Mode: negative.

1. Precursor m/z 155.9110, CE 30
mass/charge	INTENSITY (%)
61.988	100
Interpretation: Likely inorganic or metal-containing ion. A better scan would help confirm this. Confidence 0.78. It comes off at 162 s.

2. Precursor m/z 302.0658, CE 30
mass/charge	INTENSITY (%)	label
41.999	28	CNO-
59.013	16	C2H3O2-
87.974	100
134.046	74
Interpretation: Ion formula probably C10H13ClN5O4-. Confidence 0.53. It comes off at 162 s.

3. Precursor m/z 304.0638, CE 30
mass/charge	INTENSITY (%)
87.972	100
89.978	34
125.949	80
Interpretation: Likely inorganic or metal-containing ion. A better scan would help confirm this. Confidence 0.78. It comes off at 162 s.

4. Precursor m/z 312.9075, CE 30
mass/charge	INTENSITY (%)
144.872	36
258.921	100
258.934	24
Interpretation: Likely inorganic or metal-containing ion. Confidence 0.80. It comes off at 165 s.

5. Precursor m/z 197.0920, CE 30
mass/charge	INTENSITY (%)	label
59.015	100	C2H3O2-
61.987	19
122.022	52
Interpretation: Ion formula probably C9H13N2O3-. Confidence 0.52. It comes off at 166 s.

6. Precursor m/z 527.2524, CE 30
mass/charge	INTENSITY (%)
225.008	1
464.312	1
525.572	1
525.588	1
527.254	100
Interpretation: A weak lead: SQMG 14:0, C23H44O11S, [M-H]-. It comes off at 167 s.

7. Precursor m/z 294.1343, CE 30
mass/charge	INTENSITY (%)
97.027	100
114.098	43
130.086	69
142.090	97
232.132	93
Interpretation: Ion formula probably C15H20NO5-. A better scan would help confirm this. Some main peaks are unassigned, so the spectrum may be mixed. It comes off at 168 s.

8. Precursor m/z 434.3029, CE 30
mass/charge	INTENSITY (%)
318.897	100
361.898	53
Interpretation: Ion formula probably C22H45NO5P-. This ion alone may not settle the call. Some main peaks are unassigned, so the spectrum may be mixed. It comes off at 168 s.

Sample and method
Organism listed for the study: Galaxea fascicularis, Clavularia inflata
Mass spectrometer: ABI Sciex 6600 TripleTOF
Preparation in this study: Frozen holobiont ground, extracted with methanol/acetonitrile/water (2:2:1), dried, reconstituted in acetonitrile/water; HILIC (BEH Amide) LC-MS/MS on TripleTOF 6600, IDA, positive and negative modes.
Material: whole coral holobiont
Method: HILIC, negative mode
Time: 72 h
Treatment: control (27 °C)
This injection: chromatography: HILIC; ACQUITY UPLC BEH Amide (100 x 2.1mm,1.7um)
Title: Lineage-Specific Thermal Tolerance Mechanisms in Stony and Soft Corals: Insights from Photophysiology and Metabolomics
